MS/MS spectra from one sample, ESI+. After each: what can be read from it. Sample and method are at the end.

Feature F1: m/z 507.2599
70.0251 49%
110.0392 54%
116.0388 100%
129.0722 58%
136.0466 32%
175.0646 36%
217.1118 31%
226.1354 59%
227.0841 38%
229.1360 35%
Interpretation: No annotation. It comes off at 4.0 min.

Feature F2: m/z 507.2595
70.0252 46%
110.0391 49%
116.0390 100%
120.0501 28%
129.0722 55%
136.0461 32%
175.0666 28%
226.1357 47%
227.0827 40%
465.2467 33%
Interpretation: Neutral losses: C2H2O to 465.2467. It comes off at 4.1 min.

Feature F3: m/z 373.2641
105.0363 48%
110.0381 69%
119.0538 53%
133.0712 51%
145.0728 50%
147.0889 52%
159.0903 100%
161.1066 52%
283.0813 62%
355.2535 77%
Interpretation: Neutral losses: H2O to 355.2535. Low-mass fragments fit 161.1066 C10H13N2+. It comes off at 4.1 min.

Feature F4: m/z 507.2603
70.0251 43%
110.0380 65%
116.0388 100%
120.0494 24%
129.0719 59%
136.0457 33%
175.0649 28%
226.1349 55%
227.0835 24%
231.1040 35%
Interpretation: Unassigned. It comes off at 4.1 min.

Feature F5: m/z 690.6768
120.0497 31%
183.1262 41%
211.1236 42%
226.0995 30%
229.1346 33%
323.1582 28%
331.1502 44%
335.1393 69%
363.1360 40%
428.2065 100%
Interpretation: No annotation. It comes off at 4.1 min.

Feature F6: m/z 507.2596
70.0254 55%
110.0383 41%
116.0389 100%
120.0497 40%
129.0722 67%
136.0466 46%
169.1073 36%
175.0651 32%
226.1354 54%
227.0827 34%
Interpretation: No annotation. It comes off at 4.1 min.

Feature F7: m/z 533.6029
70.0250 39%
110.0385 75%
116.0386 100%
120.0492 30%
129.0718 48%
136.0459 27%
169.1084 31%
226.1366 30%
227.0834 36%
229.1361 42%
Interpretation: Low-mass fragments fit 169.1084 C7H13N4O+. It comes off at 4.1 min.

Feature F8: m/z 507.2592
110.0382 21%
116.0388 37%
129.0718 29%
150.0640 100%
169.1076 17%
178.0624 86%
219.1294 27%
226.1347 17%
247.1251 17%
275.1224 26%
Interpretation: Low-mass fragments fit 169.1076 C7H13N4O+. It comes off at 4.2 min.

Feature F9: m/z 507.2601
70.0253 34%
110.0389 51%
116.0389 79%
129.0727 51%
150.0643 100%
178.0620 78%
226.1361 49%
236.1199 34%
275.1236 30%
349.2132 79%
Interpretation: Unassigned. It comes off at 4.2 min.

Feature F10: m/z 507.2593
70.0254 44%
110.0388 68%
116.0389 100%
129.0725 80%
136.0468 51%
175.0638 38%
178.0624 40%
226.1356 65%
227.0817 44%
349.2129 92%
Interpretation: No confident match or formula. It comes off at 4.2 min.

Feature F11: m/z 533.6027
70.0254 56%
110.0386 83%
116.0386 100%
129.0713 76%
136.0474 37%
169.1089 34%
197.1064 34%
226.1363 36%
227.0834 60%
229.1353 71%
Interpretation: Unknown. It comes off at 4.2 min.

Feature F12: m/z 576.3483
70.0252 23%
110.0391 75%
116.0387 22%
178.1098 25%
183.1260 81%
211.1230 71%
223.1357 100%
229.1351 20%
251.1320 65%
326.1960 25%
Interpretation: Unassigned. It comes off at 4.3 min.

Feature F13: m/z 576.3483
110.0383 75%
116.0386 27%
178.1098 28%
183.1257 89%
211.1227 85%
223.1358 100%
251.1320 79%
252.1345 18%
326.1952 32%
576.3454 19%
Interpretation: Unassigned. It comes off at 4.3 min.

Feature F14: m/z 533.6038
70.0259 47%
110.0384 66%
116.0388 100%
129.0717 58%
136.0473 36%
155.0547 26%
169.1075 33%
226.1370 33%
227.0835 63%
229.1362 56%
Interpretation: No annotation. It comes off at 4.4 min.

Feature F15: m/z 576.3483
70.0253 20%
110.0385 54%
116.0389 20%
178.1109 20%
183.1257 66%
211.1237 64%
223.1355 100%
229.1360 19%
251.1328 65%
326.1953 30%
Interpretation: Tentative formulas, best first: C31H50N3O5S+ (84% of fragment height). It comes off at 4.4 min.

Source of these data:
Organism: Paenibacillus
Instrument: impact HD
Study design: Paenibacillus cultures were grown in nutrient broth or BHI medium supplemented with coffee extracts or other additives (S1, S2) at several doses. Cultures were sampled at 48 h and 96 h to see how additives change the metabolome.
Sample: time: 48 h; medium: BHI; material: bacterial culture extract; treatment: coffee extract
Study: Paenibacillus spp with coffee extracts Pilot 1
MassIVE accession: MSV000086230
